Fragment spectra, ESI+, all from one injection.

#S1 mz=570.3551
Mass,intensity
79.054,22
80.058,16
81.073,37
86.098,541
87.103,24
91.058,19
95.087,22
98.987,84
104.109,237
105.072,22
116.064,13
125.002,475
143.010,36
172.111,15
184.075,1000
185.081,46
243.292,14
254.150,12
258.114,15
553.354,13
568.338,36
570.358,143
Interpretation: The ion is C30H53NO7P+. Eluted at 3.5 min.
Peak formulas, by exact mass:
m/z 184.075 C12H10NO+
m/z 570.358 C30H53NO7P+ precursor

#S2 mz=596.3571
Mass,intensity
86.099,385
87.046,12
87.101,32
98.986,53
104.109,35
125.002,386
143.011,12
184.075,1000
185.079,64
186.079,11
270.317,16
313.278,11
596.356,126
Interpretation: Likely the lipid PC 20:1;O2 (C28H54NO10P, [M+H]+). Eluted at 3.6 min.

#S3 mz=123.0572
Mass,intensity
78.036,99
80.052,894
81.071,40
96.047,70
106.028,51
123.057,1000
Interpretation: Mass differences fit HNCO to 80.052, CH3NO to 78.036. No formula scored well. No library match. Eluted at 3.6 min.

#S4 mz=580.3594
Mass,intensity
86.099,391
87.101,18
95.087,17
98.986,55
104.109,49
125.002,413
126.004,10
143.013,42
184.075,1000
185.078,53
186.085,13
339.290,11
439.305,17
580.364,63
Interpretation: Likely formula C28H54NO9P ([M+H]+, ion C28H55NO9P+). Class: Glycerophospholipids. Eluted at 3.6 min.
Peak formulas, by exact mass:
m/z 98.986 H4O4P+
m/z 580.364 C28H55NO9P+ precursor

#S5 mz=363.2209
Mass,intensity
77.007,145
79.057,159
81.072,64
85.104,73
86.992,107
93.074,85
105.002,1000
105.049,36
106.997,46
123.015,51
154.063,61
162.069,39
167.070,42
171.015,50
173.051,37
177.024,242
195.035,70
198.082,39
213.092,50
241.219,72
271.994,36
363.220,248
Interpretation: Ion formula probably C18H35O5S+. This scan alone may not settle the call. Some main peaks are unassigned, so the spectrum may be mixed. Eluted at 3.6 min.

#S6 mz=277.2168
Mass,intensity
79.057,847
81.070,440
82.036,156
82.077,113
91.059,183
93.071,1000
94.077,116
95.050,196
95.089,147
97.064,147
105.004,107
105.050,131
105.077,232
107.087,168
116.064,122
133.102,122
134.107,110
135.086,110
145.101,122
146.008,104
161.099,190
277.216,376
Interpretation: The ion is C18H29O2+. Eluted at 3.6 min.

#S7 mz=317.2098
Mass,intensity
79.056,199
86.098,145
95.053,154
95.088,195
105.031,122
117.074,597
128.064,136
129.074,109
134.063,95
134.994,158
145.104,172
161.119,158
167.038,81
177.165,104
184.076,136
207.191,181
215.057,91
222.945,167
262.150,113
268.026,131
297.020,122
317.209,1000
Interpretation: Low-mass fragments fit 86.098 C5H12N+, 79.056 C6H7+. No formula scored well. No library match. Eluted at 3.6 min.

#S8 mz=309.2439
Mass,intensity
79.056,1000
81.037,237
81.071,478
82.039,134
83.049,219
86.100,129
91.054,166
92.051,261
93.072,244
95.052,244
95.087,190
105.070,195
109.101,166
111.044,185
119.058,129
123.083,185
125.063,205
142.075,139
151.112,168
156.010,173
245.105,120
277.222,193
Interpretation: Ion formula probably C19H33O3+. Some main peaks are unassigned, so the spectrum may be mixed. Eluted at 3.6 min.

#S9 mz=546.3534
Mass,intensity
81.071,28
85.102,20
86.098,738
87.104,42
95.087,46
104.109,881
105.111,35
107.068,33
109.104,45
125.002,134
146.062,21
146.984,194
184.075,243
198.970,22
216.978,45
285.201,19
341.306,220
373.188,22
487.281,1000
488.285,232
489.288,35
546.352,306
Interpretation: Tentatively the lipid LPC 18:0 (C26H54NO7P, [M+Na]+). Eluted at 3.7 min.

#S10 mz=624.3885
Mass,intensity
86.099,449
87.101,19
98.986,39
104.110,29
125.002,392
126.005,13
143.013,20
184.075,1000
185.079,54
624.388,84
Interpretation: Tentatively the lipid PC 22:1;O2 (C30H58NO10P, [M+H]+). Eluted at 3.7 min.
Peak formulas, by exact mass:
m/z 184.075 C12H10NO+
m/z 624.388 C30H59NO10P+ precursor

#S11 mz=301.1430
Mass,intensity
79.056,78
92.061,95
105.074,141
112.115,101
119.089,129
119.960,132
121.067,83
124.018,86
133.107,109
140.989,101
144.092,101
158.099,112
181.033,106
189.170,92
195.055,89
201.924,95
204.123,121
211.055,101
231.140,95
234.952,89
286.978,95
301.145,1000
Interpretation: The ion is C16H22NaO4+. This ion alone may not settle the call. Some main peaks are unassigned, so the spectrum may be mixed. Eluted at 3.8 min.

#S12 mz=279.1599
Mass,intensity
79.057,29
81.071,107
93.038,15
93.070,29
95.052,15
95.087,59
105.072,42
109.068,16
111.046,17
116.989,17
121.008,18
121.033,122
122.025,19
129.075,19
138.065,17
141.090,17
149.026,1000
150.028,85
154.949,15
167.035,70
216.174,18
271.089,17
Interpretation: Likely formula C16H22O4 ([M+H]+, ion C16H23O4+). Some main peaks are unassigned, so the spectrum may be mixed. Eluted at 3.8 min.

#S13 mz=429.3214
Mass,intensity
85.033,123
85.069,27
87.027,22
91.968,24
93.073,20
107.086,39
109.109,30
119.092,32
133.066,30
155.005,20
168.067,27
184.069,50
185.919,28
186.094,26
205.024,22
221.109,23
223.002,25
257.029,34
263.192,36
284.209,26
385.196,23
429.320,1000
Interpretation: Ion formula probably C22H46NaO6+. This ion alone may not settle the call. Eluted at 3.8 min.

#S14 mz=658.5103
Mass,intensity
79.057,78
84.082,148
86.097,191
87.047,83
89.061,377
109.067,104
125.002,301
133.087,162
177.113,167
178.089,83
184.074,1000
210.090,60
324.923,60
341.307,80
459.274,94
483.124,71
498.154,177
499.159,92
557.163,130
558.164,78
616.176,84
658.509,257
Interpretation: Low-mass fragments fit 86.097 C5H12N+, 84.082 C5H10N+. No formula scored well. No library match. Eluted at 3.9 min.

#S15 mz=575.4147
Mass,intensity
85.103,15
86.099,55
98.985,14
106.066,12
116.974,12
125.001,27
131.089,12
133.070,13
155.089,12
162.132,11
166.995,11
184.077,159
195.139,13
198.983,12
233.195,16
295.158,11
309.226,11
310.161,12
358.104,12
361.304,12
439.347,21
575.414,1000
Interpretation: Low-mass fragments fit 106.066 C7H8N+. No formula scored well. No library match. Eluted at 3.9 min.

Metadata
Sample origin: Mus musculus
Mass spectrometer: maXis
Sample: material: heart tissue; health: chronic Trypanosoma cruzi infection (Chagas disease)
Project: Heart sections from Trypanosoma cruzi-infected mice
